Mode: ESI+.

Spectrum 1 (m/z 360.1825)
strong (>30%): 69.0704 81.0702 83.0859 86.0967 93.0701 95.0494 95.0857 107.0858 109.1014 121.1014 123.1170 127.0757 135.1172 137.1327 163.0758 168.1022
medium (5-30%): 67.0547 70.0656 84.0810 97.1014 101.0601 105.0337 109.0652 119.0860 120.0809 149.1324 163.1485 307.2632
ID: Ion formula probably C20H26NO5+. This scan alone may not settle the call. Retention 3.3 min.

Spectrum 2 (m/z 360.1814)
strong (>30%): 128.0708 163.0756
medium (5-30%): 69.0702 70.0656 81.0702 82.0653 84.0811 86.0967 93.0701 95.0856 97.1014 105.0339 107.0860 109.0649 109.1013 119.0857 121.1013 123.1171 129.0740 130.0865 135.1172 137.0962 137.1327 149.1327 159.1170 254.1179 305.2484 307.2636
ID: Assigned ions: 163.0756 C10H11O2+, 128.0708 C6H10NO2+, 105.0339 C7H5O+. Ion formula probably C20H26NO5+. Retention 3.6 min.
Possible structures (probability): Di(propylene glycol) dibenzoate, CC(COCC(C)OC(=O)c1ccccc1)OC(=O)c1ccccc1 as [M+NH4]+: 14%; CC(C)C12OC1C1OC13C1(C)CCC4=C(CNC4=O)C1CC1OC13C2O as [M+H]+: 4%; none of these: 82%

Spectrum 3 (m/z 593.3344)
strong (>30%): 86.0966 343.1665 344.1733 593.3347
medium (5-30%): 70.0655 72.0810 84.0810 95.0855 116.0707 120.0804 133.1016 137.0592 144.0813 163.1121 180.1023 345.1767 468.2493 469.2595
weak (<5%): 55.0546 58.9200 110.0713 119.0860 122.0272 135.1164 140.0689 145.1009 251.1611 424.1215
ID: Peaks explained: 343.1665 C19H23N2O4+, 86.0966 C5H12N+, 84.0810 C5H10N+. Ion C33H45N4O6+, likely [M+H]+ of C33H44N4O6; structure open. Retention 3.6 min.
Possible structures for C33H44N4O6 [M+H]+ (probability): CCC1=C(C)C(Cc2[nH]c(C=C3N=C(CC4NC(=O)C(C)C4CC)C(C)=C3CCC(=O)O)c(CCC(=O)O)c2C)NC1=O (in silico): 16%; none of these: 84%

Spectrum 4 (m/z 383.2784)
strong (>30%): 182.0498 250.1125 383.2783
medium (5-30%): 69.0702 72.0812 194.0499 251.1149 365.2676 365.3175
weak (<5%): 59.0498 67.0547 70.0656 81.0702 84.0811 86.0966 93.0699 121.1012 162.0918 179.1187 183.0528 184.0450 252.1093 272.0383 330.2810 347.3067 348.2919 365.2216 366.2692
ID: Neutral losses: H2O to 365.2676. By mass alone: 72.0812 C4H10N+, 70.0656 C4H8N+, 69.0702 C5H9+. Retention 3.7 min.

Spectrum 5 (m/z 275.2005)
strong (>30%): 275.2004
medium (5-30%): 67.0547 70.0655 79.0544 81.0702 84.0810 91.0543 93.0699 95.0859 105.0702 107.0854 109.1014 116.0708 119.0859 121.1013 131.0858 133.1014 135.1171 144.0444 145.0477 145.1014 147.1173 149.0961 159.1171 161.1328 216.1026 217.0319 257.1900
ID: Neutral losses: H2O to 257.1900. By mass alone: 133.1014 C10H13+, 119.0859 C9H11+, 105.0702 C8H9+. Retention 3.7 min.

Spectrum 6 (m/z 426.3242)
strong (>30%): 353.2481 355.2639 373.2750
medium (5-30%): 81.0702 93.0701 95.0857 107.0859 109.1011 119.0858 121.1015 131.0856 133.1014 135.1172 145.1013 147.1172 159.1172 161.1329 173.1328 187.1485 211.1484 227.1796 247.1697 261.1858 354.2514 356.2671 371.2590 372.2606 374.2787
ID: Ion formula C24H44NO5+; adduct and structure open. This scan alone may not settle the call. Retention 3.8 min.

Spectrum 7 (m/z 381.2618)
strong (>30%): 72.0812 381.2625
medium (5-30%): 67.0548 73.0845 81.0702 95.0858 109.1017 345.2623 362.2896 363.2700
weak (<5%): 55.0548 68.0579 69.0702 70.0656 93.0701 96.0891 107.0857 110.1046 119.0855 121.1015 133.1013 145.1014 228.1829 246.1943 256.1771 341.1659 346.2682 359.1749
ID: Ion formula probably C20H38NaO5+. This scan alone may not settle the call. Retention 3.9 min.

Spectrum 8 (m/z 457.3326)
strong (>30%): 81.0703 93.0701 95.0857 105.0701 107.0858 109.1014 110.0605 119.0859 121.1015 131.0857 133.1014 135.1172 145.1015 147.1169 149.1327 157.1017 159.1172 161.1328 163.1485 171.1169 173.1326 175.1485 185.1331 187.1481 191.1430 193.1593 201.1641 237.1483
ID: By mass alone: 173.1326 C13H17+, 159.1172 C12H15+, 95.0857 C7H11+. Candidate ion formulas, none certain: C30H41N4+, score 0.11. Retention 3.9 min.

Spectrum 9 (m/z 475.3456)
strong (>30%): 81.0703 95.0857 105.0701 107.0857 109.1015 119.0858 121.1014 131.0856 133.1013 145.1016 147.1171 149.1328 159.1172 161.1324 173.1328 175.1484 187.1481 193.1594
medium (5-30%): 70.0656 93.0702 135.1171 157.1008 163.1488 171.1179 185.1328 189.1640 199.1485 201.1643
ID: By mass alone: 173.1328 C13H17+, 159.1172 C12H15+, 95.0857 C7H11+. Retention 3.9 min.

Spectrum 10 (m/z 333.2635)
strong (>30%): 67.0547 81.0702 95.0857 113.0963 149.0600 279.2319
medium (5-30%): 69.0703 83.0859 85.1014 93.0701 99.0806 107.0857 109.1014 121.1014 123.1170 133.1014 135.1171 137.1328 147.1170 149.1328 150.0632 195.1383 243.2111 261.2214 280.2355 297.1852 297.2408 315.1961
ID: Neutral losses: 3 H2O to 279.2319. Assigned ions: 279.2319 C18H31O2+, 81.0702 C6H9+. Tentatively 9,10,11-trihydroxyoctadecanoic acid, CCCCCCCC(O)C(O)C(O)CCCCCCCC(=O)O or a related isomer (C18H36O5, [M+H]+). Retention 4.0 min.
Possible structures for C18H36O5 [M+H]+ (probability): 9,10,11-trihydroxyoctadecanoic acid, CCCCCCCC(O)C(O)C(O)CCCCCCCC(=O)O: 6%; Isophloionolic acid, O=C(O)CCCCCCCC(O)C(O)CCCCCCCCO: 5%; 9,10,12-trihydroxyoctadecanoic acid, CCCCCCC(O)CC(O)C(O)CCCCCCCC(=O)O: 3%; none of these: 86%

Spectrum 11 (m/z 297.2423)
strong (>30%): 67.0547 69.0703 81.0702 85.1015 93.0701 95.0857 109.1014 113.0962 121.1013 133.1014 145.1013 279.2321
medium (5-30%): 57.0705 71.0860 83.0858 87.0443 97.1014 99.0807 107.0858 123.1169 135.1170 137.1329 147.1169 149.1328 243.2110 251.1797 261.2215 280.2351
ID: Neutral losses: H2O to 279.2321, 2 H2O to 261.2215, 3 H2O to 243.2110. Fragments: 279.2321 C18H31O2+, 95.0857 C7H11+, 81.0702 C6H9+. A weak lead: FA 18:1;O2, C18H34O4, [M+H-H2O]+. Retention 4.0 min.

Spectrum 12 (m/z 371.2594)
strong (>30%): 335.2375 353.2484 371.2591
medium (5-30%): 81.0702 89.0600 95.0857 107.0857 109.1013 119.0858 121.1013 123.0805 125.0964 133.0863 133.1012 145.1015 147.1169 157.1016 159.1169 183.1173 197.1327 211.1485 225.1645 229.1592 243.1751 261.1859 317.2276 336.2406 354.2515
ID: Neutral losses: H2O to 353.2484, 2 H2O to 335.2375, 3 H2O to 317.2276. Assigned ions: 353.2484 C24H33O2+, 335.2375 C24H31O+, 229.1592 C16H21O+, 211.1485 C16H19+, 159.1169 C12H15+, 95.0857 C7H11+. Ion C24H35O3+, likely [M+H-2H2O]+ of C24H38O5; structure open. Retention 4.0 min.
Possible structures for C24H38O5 [M+H-2H2O]+ (probability): CC(CCC(=O)O)C1CCC2C3C(=CC(O)C12C)C1(C)CCC(O)CC1CC3O: 12%; CC(CCC(=O)O)C1CCC2C3C(=O)C(O)C4CC(O)CCC4(C)C3CCC12C: 10%; CC(CCC(=O)O)C1CCC2C3C(O)C=C4CC(O)CCC4(C)C3C(O)CC12C: 3%; none of these: 75%

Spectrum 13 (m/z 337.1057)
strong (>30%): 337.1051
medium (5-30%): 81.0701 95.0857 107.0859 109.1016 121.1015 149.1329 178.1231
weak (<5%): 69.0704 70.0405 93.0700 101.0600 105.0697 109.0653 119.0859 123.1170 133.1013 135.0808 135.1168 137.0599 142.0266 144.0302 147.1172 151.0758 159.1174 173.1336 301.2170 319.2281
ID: [M+Na]+ of C18H18O5, probably Diethylene glycol dibenzoate, O=C(OCCOCCOC(=O)c1ccccc1)c1ccccc1. Another ion of the same compound would help confirm this. Retention 4.0 min.

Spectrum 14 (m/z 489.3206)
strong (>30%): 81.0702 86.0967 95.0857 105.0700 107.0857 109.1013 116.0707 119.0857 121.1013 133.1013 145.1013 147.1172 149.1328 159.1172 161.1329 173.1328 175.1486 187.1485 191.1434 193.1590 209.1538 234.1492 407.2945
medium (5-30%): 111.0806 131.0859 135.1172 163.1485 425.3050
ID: Neutral losses: CH2O2 + H2O to 425.3050. By mass alone: 173.1328 C13H17+, 161.1329 C12H17+, 86.0967 C5H12N+. Commonly read as 86.0967 (leucine or isoleucine immonium), though other structures fit. Retention 4.0 min.

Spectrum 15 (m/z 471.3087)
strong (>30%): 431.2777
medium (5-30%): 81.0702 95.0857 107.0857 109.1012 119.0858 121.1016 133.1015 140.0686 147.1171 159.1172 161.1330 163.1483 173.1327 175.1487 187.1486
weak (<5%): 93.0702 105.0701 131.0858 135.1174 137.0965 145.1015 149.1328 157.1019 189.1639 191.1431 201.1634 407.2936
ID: Main product ions: 431.2777 C26H39O5+, 187.1486 C14H19+, 95.0857 C7H11+. Ion C29H43O5+, likely [M+H]+ of C29H42O5; structure open. Retention 4.1 min.

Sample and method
Sample origin: Mus musculus
Acquired on: QExactive
Material: feces
Time: 1 week
Strain: DBA/2J
Title: Mouse Paroxetine administration
Keywords: fecal metabolome, paroxetine, mouse
Repository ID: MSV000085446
